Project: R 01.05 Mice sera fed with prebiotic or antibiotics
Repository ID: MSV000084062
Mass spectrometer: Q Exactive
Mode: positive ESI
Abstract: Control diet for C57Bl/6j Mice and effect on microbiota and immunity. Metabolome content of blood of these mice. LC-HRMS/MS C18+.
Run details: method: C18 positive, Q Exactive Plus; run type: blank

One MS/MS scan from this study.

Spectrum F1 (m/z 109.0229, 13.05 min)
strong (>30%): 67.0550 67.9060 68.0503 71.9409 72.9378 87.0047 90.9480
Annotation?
Reads as inorganic or metal-containing ion. A better scan would help confirm this. (p = 0.76)
